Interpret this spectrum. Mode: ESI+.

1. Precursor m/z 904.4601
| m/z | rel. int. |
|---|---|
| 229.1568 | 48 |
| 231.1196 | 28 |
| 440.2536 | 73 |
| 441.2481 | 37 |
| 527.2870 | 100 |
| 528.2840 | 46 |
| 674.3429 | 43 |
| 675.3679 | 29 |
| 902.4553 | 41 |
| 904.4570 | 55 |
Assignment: No formula scored well. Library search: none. Observed at 246 s.

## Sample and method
Species named by the depositors: Homo sapiens
MS platform: maXis
Preparation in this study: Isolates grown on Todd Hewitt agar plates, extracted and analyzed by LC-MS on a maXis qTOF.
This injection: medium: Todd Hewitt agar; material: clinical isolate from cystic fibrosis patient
Title: CF Strains Todd Hewitt Agar
Repository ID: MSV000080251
